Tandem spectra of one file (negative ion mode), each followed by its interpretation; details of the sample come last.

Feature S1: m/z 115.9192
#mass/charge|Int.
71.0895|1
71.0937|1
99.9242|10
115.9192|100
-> Reads as inorganic or metal-containing ion. A better scan would help confirm this. Retention 0.2 min. Energy setting: 21.5.

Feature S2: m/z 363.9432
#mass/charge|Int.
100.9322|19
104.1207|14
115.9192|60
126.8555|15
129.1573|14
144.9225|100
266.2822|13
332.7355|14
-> Reads as inorganic or metal-containing ion. A better scan would help confirm this. Retention 0.1 min. Energy setting: 21.5.

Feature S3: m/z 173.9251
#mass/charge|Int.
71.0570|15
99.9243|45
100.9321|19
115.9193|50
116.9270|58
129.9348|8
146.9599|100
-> Reads as inorganic or metal-containing ion. Retention 0.2 min. Energy setting: 21.5.

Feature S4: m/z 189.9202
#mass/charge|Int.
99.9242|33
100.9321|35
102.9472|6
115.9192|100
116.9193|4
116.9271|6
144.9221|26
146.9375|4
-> Reads as inorganic or metal-containing ion. Retention 0.2 min. Energy setting: 21.5.

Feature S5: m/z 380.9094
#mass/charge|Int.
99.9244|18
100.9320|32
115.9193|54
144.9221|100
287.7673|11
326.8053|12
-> Reads as inorganic or metal-containing ion. Retention 0.1 min. Energy setting: 21.5.

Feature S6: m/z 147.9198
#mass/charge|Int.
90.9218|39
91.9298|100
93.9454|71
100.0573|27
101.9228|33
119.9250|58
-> Reads as inorganic or metal-containing ion. Retention 0.1 min. Energy setting: 21.5.

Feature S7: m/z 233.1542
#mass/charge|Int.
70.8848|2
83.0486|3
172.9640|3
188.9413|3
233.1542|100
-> Reads as inorganic or metal-containing ion. A better scan would help confirm this. Retention 0.1 min. Energy setting: 21.5.

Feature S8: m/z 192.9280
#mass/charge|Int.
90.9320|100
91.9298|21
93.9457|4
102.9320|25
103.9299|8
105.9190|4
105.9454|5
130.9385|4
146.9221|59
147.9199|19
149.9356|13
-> Reads as inorganic or metal-containing ion. Retention 0.2 min. Energy setting: 21.5.

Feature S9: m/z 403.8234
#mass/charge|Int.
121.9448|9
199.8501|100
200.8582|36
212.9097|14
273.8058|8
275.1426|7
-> Reads as inorganic or metal-containing ion. Retention 0.1 min. Energy setting: 21.5.

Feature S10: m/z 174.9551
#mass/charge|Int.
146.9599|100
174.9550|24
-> Reads as inorganic or metal-containing ion. Retention 0.2 min. Energy setting: 21.5.

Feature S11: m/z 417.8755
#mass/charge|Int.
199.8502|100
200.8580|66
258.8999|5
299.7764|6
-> Reads as inorganic or metal-containing ion. Retention 0.1 min. Energy setting: 21.5.

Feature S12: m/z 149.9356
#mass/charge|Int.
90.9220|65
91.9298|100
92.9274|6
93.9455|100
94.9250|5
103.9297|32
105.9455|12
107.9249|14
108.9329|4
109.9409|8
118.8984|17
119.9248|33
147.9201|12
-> Reads as inorganic or metal-containing ion. Retention 0.2 min. Energy setting: 21.5.

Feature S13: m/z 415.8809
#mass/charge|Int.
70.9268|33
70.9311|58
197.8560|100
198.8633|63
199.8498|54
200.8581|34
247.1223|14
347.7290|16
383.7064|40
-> Reads as inorganic or metal-containing ion. Retention 0.1 min. Energy setting: 21.5.

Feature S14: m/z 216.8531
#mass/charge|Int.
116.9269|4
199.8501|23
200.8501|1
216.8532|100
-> Reads as inorganic or metal-containing ion. Retention 0.2 min. Energy setting: 21.5.

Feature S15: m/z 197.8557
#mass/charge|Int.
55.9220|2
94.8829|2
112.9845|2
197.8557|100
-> Reads as inorganic or metal-containing ion. A better scan would help confirm this. Retention 0.1 min. Energy setting: 21.5.

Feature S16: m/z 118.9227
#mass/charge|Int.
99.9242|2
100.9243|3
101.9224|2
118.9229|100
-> Reads as inorganic or metal-containing ion. Retention 0.2 min. Energy setting: 21.5.

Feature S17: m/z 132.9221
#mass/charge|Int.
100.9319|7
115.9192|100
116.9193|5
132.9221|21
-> Reads as inorganic or metal-containing ion. A better scan would help confirm this. Retention 0.2 min. Energy setting: 21.5.

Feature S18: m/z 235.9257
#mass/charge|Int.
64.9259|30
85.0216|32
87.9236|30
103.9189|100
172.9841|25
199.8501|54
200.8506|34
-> Reads as inorganic or metal-containing ion. Retention 0.2 min. Energy setting: 21.5.

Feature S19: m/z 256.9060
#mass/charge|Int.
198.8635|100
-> Reads as inorganic or metal-containing ion. Retention 0.1 min. Energy setting: 21.5.

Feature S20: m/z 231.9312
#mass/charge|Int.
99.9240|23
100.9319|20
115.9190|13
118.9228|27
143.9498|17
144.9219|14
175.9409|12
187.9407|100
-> Reads as inorganic or metal-containing ion. Retention 0.2 min. Energy setting: 21.5.

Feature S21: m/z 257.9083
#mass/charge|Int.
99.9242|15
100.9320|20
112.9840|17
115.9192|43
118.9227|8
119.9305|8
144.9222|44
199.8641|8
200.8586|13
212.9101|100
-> Reads as inorganic or metal-containing ion. Retention 0.2 min. Energy setting: 21.5.

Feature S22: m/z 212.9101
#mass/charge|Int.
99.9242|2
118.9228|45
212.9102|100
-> Reads as inorganic or metal-containing ion. Retention 0.2 min. Energy setting: 21.5.

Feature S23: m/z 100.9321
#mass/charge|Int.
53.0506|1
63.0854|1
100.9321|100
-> Reads as inorganic or metal-containing ion. A better scan would help confirm this. Retention 0.2 min. Energy setting: 21.5.

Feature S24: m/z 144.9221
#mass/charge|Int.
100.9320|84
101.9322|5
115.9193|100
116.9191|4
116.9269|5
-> Reads as inorganic or metal-containing ion. Retention 0.2 min. Energy setting: 21.5.

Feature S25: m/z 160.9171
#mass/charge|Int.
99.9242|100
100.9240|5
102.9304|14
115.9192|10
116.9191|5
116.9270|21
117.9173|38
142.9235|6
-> Reads as inorganic or metal-containing ion. Retention 0.2 min. Energy setting: 21.5.

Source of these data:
Source: Solanum lycopersicum
Mass spectrometer: Thermo Q Exactive Plus Orbitrap
Preparation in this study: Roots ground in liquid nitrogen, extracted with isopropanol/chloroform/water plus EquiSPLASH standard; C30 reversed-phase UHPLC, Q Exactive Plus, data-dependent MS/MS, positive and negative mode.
Strain: Moneymaker
Method: C30 reversed phase, negative mode
Treatment: control (no waterlogging)
Extract: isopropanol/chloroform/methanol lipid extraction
Material: roots
Data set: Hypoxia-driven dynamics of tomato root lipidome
